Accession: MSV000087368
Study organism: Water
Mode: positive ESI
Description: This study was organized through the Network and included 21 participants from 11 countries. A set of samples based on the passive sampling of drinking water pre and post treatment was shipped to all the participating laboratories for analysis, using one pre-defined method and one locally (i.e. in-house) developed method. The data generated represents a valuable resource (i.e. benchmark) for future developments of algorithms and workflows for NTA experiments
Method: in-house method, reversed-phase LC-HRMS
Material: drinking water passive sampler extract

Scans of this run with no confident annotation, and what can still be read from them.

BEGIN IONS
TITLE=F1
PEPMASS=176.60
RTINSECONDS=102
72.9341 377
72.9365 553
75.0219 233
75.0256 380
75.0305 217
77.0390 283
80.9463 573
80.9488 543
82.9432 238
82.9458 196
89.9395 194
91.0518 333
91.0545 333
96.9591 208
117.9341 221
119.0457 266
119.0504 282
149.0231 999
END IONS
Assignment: Unknown.

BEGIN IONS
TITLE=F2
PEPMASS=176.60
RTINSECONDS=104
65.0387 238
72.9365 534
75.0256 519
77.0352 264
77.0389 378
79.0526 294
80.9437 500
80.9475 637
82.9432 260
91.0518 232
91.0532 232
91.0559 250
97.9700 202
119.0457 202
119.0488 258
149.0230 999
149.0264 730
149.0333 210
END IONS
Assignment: Unassigned.

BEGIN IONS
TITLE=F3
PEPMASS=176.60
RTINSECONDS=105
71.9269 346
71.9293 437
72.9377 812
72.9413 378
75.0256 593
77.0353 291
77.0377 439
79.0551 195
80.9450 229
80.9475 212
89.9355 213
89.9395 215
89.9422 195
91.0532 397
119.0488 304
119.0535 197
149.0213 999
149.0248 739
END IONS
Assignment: Unassigned.

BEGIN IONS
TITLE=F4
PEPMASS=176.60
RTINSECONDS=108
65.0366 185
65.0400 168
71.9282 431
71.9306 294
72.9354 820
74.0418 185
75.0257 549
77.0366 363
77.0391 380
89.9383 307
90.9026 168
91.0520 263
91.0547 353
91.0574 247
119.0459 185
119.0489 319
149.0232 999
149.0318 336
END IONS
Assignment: Not annotated.

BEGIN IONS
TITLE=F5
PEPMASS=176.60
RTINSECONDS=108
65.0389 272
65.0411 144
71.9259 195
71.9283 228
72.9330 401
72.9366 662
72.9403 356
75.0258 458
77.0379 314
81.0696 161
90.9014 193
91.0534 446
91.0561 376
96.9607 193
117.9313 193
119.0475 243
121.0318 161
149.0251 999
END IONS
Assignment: Not annotated.

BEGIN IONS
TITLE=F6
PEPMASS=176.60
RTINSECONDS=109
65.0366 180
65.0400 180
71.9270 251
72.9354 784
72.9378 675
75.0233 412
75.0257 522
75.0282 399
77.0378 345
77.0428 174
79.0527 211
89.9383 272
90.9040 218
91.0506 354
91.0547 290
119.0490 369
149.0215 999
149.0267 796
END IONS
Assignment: Not annotated.

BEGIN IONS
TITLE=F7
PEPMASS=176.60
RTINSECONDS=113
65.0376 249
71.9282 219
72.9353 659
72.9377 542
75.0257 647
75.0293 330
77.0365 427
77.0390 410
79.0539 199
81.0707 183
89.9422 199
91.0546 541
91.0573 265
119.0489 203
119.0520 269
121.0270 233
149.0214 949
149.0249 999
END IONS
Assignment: Unassigned.

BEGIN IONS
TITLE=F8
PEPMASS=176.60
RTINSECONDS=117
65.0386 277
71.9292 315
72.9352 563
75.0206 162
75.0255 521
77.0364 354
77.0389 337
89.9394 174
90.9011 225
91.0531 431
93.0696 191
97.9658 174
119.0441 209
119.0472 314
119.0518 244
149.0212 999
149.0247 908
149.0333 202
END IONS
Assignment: Unknown.

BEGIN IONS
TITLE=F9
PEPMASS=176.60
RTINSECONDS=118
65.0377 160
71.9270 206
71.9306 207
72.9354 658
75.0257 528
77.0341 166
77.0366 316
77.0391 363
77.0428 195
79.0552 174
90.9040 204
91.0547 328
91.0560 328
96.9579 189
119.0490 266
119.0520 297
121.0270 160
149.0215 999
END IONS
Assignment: No annotation.

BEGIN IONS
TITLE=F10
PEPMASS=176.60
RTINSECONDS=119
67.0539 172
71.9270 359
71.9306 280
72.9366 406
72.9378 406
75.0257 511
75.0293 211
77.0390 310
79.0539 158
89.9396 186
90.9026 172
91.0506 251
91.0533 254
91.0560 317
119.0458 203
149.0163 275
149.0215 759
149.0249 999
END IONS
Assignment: Unknown.

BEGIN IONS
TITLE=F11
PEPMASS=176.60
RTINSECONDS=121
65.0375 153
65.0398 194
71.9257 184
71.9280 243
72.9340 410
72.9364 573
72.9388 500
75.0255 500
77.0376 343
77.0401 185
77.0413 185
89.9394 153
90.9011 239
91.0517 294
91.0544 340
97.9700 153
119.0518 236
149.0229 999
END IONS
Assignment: No annotation.

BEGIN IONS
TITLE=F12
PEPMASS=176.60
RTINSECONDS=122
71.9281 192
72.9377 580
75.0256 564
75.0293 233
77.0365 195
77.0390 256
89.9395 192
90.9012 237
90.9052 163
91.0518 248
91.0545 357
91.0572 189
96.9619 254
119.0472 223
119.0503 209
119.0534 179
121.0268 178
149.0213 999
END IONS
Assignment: No annotation.

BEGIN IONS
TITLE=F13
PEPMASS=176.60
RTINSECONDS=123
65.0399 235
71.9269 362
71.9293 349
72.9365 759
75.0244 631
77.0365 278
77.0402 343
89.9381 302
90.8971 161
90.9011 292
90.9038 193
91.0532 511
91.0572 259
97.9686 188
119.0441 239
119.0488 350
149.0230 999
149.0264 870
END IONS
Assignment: No confident match or formula.

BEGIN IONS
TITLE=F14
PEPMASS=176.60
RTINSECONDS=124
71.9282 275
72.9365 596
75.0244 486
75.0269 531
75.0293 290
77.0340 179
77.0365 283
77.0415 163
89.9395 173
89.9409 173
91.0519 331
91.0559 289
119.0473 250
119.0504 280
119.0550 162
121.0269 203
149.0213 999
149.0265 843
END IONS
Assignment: Unassigned.

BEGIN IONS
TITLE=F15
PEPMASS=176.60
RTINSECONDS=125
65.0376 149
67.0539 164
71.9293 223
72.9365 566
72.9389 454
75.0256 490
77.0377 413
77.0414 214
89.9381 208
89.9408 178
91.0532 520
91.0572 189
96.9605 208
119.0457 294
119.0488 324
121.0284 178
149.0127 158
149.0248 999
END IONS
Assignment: Unassigned.
